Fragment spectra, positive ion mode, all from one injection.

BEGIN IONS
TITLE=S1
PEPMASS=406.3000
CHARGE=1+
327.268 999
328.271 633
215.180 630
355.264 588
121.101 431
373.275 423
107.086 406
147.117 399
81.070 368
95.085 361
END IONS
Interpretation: Ion formula probably C25H41O4+. What was isolated is the M+1 isotope of that ion. Retention 258 s.

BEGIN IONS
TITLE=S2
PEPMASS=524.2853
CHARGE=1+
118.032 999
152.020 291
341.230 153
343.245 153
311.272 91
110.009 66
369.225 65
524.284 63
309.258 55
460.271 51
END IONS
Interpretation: Candidate ion formulas, none certain: C28H46NO4S2+ (score 0.21, explains 97%). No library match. Retention 258 s.

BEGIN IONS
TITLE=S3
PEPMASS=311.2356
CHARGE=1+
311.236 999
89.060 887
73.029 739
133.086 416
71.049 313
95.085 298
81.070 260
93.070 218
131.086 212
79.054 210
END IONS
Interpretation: Ion formula probably C20H32NaO+. This ion alone may not settle the call. Retention 250 s.
Peak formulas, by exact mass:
71.049 C4H7O+
79.054 C6H7+
81.070 C6H9+
93.070 C7H9+
95.085 C7H11+
131.086 C10H11+
311.236 precursor

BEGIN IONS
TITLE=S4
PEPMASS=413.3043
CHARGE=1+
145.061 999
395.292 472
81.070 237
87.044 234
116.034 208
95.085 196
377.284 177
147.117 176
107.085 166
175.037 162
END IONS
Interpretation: Ion formula probably C27H41O3+. Retention 260 s.
Structure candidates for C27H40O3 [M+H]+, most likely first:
Calcipotriol, C=C1C(=CC=C2CCCC3(C)C2CCC3C(C)C=CC(O)C2CC2)CC(O)CC1O: 46%
C=C1C(=CC=C2CCCC3(C)C2CCC3C(C)C=C=CC(C)(C)O)CC(O)CC1O: 7%
C=C1C(=CC=C2CCCC3(C)C2CCC3C(C)CC#CC(C)(C)O)CC(O)CC1O: 4%
none of these: 43%
Peak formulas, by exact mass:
81.070 C6H9+
87.044 C4H7O2+
95.085 C7H11+
107.085 C8H11+
147.117 C11H15+
377.284 C27H37O+
395.292 C27H39O2+

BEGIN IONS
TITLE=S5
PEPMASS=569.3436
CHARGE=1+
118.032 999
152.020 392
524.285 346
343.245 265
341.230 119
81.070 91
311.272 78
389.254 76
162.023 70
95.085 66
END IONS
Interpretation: Ion formula probably C30H51NO7P+. What was isolated is the M+1 isotope of that ion. Retention 258 s.

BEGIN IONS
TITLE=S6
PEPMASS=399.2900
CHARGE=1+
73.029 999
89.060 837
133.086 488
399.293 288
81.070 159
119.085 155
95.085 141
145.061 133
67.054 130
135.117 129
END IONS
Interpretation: Low-mass fragments fit 145.061 C5H9N2O3+, 135.117 C10H15+, 119.085 C9H11+, 95.085 C7H11+, 89.060 C4H9O2+, 81.070 C6H9+, 73.029 C3H5O2+, 67.054 C5H7+. Possible markers: 89.060 (polyethylene glycol unit). Formula: undetermined. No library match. Retention 252 s.

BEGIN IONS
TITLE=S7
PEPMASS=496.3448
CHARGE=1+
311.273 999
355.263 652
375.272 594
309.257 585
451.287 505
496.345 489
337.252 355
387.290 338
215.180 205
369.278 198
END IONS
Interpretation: Ion formula probably C28H50NO4S+. Retention 247 s.
Peak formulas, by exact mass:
215.180 C16H23+
311.273 C23H35+
369.278 C25H37O2+
375.272 C24H39OS+
387.290 C25H39O3+
451.287 C26H43O4S+
496.345 precursor

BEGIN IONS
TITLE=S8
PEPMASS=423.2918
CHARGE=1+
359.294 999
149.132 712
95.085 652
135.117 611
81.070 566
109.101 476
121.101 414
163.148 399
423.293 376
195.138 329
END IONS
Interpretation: Low-mass fragments fit 163.148 C12H19+, 149.132 C11H17+, 135.117 C10H15+, 121.101 C9H13+, 109.101 C8H13+, 95.085 C7H11+, 81.070 C6H9+. Candidate ion formulas, none certain: C25H43O3S+ (score 0.41, explains 100%). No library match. Retention 260 s.

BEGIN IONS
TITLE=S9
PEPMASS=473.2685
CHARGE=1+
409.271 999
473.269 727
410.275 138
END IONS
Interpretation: Ion C26H42NaO4S+, likely [M+Na]+ of C26H42O4S; structure open. Class: Steroids and steroid derivatives. This ion alone may not settle the call. Retention 247 s.
Peak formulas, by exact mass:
409.271 C25H38NaO3+
473.269 precursor

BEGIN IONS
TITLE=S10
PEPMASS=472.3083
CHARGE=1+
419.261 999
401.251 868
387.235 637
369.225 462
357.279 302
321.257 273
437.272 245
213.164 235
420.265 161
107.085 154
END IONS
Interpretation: Ion C25H46NO5S+, likely [M+NH4]+ of C25H42O5S; structure open. Retention 261 s.
Peak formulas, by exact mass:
107.085 C8H11+
213.164 C16H21+
321.257 C24H33+
357.279 C24H37O2+
369.225 C24H33OS+
387.235 C24H35O2S+
401.251 C25H37O2S+
419.261 C25H39O3S+
437.272 C25H41O4S+

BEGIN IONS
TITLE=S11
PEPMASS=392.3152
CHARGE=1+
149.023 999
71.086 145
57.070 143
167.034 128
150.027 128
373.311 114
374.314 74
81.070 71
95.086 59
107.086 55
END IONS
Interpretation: Ion formula probably C24H42NO3+. Retention 249 s.
Peak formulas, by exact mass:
57.070 C4H9+
71.086 C5H11+
81.070 C6H9+
95.086 C7H11+
107.086 C8H11+
149.023 C8H5O3+

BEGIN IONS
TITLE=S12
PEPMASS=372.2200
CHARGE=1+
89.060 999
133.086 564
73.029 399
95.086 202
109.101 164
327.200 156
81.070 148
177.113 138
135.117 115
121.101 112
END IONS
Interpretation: Ion C15H34NO9+, likely [M+NH4]+ of C15H30O9; structure open. This scan alone may not settle the call. Retention 254 s.
Structure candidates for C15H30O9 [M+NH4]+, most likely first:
O=COCCOCCOCCOCCOCCOCCOCCO (in silico): 16%
O=C(O)CCOCCOCCOCCOCCOCCOCCO: 4%
none of these: 80%
Peak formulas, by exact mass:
73.029 C3H5O2+
81.070 C6H9+
89.060 C4H9O2+
95.086 C7H11+
109.101 C8H13+
121.101 C9H13+
133.086 C6H13O3+
135.117 C10H15+
177.113 C8H17O4+
327.200 C14H31O8+

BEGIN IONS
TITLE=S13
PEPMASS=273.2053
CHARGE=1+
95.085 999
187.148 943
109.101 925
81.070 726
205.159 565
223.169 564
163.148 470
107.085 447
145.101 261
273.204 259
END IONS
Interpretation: A weak lead: FA 14:1;O2 methyl ester, C15H28O4, [M+H]+. Retention 250 s.
Peak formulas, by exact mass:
81.070 C6H9+
95.085 C7H11+
107.085 C8H11+
109.101 C8H13+
145.101 C11H13+
163.148 C12H19+
187.148 C14H19+
205.159 C14H21O+
223.169 C14H23O2+
273.204 precursor

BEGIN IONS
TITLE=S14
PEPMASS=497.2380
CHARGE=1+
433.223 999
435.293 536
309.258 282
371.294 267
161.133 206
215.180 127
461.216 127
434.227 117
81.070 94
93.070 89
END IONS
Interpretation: Losses from the precursor: 2 H2O to 461.216, CH2O2 + H2O to 433.223. Low-mass fragments fit 161.133 C12H17+, 93.070 C7H9+, 81.070 C6H9+. Formula: undetermined. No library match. Retention 261 s.

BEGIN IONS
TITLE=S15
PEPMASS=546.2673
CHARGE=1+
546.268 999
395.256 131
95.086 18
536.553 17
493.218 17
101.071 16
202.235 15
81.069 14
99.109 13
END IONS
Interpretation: Low-mass fragments fit 101.071 C4H9N2O+, 95.086 C7H11+, 81.069 C6H9+. Formula: undetermined. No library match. Retention 258 s.

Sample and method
Source given for the study: environmental samples
MS platform: Q Exactive
Preparation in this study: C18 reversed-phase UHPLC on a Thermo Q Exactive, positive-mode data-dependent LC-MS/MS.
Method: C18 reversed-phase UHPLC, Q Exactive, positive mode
Data set: EMP 500 Metabolomics
Repository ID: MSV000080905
